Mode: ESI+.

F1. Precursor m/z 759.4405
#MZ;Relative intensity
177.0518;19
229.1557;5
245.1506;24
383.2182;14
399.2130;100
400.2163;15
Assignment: No formula scored well. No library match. Retention 5.7 min.

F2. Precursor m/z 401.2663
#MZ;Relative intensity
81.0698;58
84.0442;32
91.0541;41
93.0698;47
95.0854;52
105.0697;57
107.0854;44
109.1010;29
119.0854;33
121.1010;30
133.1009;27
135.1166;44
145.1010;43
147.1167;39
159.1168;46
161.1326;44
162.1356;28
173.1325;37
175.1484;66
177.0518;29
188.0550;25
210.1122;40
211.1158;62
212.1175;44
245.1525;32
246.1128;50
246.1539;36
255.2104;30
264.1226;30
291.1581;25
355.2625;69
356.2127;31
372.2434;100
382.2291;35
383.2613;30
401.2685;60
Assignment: The ion is C25H37O4+. A better scan would help confirm this. Retention 5.7 min.
Peak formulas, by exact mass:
- 401.2685 = C25H37O4+ (precursor)
- 355.2625 = C24H35O2+
- 291.1581 = C17H23O4+
- 255.2104 = C19H27+
- 245.1525 = C16H21O2+
- 175.1484 = C13H19+
- 173.1325 = C13H17+
- 161.1326 = C12H17+
- 159.1168 = C12H15+
- 147.1167 = C11H15+
- 145.1010 = C11H13+
- 135.1166 = C10H15+
- 133.1009 = C10H13+
- 119.0854 = C9H11+
- 109.1010 = C8H13+
- 107.0854 = C8H11+
- 105.0697 = C8H9+
- 95.0854 = C7H11+
- 93.0698 = C7H9+
- 91.0541 = C7H7+
- 81.0698 = C6H9+

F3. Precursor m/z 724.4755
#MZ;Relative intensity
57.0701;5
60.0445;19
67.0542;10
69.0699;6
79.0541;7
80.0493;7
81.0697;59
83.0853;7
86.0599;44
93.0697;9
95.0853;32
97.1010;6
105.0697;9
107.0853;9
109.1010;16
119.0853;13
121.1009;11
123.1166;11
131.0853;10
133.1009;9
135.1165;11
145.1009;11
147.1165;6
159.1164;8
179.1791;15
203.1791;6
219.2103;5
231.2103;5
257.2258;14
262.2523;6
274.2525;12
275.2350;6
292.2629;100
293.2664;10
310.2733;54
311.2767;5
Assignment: Fragments with one fitting formula: 159.1164 C12H15+, 147.1165 C11H15+, 145.1009 C11H13+, 135.1165 C10H15+, 133.1009 C10H13+, 131.0853 C10H11+, 123.1166 C9H15+, 119.0853 C9H11+, 109.1010 C8H13+, 107.0853 C8H11+, 105.0697 C8H9+, 97.1010 C7H13+, 95.0853 C7H11+, 93.0697 C7H9+, 86.0599 C4H8NO+, 83.0853 C6H11+, 81.0697 C6H9+, 80.0493 C5H6N+, 79.0541 C6H7+, 69.0699 C5H9+, 67.0542 C5H7+, 60.0445 C2H6NO+, 57.0701 C4H9+. Ranked ion formulas (unconfirmed): C43H66NO8+ (96% of fragment height). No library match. Retention 5.9 min.

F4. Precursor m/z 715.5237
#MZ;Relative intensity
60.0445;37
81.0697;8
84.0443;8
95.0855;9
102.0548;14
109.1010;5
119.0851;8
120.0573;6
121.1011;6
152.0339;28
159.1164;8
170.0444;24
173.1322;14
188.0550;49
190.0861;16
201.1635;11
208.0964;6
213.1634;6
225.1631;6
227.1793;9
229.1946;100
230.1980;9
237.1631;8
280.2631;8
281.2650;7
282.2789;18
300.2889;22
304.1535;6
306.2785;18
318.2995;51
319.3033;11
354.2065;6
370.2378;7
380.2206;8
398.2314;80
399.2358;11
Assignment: Fragments with one fitting formula: 173.1322 C13H17+, 170.0444 C7H8NO4+, 159.1164 C12H15+, 119.0851 C9H11+, 109.1010 C8H13+, 102.0548 C4H8NO2+, 95.0855 C7H11+, 84.0443 C4H6NO+, 81.0697 C6H9+, 60.0445 C2H6NO+. Ranked ion formulas (unconfirmed): C42H71N2O7+ (97% of fragment height). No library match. Retention 6.0 min.

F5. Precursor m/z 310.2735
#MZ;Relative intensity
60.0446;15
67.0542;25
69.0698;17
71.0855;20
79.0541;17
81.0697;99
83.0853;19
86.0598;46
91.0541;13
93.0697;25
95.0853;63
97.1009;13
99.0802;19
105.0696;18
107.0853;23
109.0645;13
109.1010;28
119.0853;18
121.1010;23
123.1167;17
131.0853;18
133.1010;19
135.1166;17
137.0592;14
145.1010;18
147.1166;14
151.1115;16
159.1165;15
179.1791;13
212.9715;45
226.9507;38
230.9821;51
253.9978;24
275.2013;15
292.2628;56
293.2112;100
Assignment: The ion is C19H36NO2+. Retention 6.0 min.
Peak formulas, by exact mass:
- 292.2628 = C19H34NO+
- 179.1791 = C13H23+
- 159.1165 = C12H15+
- 151.1115 = C10H15O+
- 147.1166 = C11H15+
- 145.1010 = C11H13+
- 137.0592 = C8H9O2+
- 135.1166 = C10H15+
- 133.1010 = C10H13+
- 131.0853 = C10H11+
- 123.1167 = C9H15+
- 119.0853 = C9H11+
- 109.1010 = C8H13+
- 109.0645 = C7H9O+
- 107.0853 = C8H11+
- 105.0696 = C8H9+
- 99.0802 = C6H11O+
- 97.1009 = C7H13+
- 95.0853 = C7H11+
- 93.0697 = C7H9+
- 91.0541 = C7H7+
- 86.0598 = C4H8NO+
- 83.0853 = C6H11+
- 81.0697 = C6H9+
- 79.0541 = C6H7+
- 71.0855 = C5H11+
- 69.0698 = C5H9+
- 67.0542 = C5H7+
- 60.0446 = C2H6NO+

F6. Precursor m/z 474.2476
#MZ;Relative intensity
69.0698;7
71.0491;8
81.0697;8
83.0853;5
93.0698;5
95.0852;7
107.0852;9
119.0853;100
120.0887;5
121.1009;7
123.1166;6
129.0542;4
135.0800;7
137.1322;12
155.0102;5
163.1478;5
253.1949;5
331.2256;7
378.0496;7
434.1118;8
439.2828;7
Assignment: Ranked ion formulas (unconfirmed): C26H36NO7+ (79% of fragment height). If right, neutral C26H32O7, [M+NH4]+. Under C26H36NO7+: fragments: 331.2256 C21H31O3+, 253.1949 C19H25+, 163.1478 C12H19+, 137.1322 C10H17+, 135.0800 C9H11O+, 129.0542 C6H9O3+, 123.1166 C9H15+, 119.0853 C9H11+, 107.0852 C8H11+, 95.0852 C7H11+, 93.0698 C7H9+, 83.0853 C6H11+, 81.0697 C6H9+, 71.0491 C4H7O+, 69.0698 C5H9+. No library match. Retention 6.4 min.

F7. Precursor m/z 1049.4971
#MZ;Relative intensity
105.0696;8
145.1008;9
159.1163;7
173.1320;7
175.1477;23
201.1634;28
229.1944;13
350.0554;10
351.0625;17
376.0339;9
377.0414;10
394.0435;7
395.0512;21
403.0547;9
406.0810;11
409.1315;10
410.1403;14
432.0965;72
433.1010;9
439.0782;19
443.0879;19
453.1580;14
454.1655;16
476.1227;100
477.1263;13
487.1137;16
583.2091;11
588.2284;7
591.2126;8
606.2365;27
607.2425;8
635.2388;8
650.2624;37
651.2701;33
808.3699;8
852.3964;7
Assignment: Fragments with one fitting formula: 173.1320 C13H17+, 159.1163 C12H15+, 145.1008 C11H13+, 105.0696 C8H9+. No formula scored well. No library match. Retention 7.5 min.

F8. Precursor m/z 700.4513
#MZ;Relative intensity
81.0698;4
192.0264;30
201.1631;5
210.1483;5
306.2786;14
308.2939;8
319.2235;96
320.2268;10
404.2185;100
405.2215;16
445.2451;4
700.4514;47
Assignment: Ranked ion formulas (unconfirmed): C39H62N3O8+ (92% of fragment height). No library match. Retention 8.8 min.

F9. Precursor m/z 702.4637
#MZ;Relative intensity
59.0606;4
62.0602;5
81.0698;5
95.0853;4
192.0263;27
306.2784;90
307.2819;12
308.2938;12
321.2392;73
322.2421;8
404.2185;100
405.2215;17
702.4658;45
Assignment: Fragments with one fitting formula: 81.0698 C6H9+, 62.0602 C2H8NO+. No formula scored well. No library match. Retention 8.9 min.

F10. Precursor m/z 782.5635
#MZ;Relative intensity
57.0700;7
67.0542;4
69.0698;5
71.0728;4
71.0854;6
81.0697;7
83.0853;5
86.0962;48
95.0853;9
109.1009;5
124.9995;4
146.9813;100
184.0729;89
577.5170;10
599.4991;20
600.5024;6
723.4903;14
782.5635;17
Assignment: C42H82NNaO8P+; most likely C42H82NO8P as [M+Na]+. No structure assigned. Likely class: Glycerophospholipids. Retention 9.0 min.
Peak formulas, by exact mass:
- 782.5635 = C42H82NNaO8P+ (precursor)
- 723.4903 = C39H73NaO8P+
- 599.4991 = C37H68NaO4+
- 146.9813 = C2H5NaO4P+
- 109.1009 = C8H13+
- 95.0853 = C7H11+
- 86.0962 = C5H12N+
- 83.0853 = C6H11+
- 81.0697 = C6H9+
- 71.0854 = C5H11+
- 69.0698 = C5H9+
- 67.0542 = C5H7+
- 57.0700 = C4H9+

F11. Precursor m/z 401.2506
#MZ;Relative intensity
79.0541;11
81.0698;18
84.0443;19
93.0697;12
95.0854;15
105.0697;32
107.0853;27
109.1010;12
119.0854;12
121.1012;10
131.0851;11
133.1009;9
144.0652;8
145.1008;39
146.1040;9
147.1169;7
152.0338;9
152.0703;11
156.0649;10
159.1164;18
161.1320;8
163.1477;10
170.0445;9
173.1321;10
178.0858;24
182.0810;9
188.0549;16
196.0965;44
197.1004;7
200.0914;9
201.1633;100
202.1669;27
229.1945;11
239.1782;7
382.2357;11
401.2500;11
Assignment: The ion is C24H34NO4+. The selected precursor is its M+1 isotope peak. Retention 11.1 min.

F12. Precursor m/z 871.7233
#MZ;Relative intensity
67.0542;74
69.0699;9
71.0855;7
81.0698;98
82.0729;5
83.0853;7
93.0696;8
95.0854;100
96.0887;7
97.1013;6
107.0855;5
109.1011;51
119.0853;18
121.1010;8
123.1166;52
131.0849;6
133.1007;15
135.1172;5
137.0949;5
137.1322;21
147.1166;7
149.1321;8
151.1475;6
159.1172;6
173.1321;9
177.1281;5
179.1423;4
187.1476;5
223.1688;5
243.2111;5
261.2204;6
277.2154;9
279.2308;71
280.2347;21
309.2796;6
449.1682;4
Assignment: Fragments with one fitting formula: 173.1321 C13H17+, 151.1475 C11H19+, 149.1321 C11H17+, 147.1166 C11H15+, 137.1322 C10H17+, 133.1007 C10H13+, 131.0849 C10H11+, 123.1166 C9H15+, 119.0853 C9H11+, 109.1011 C8H13+, 97.1013 C7H13+, 95.0854 C7H11+, 93.0696 C7H9+, 83.0853 C6H11+, 81.0698 C6H9+, 71.0855 C5H11+, 69.0699 C5H9+, 67.0542 C5H7+. No formula scored well. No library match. Retention 11.3 min.

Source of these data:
Source: Alternaria
Instrument: Q Exactive
Sample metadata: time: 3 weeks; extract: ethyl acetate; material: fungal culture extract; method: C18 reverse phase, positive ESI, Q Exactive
Study: Chemical and Genetic Fungal Diversity
Tags: LCMS, ALTERNARIA
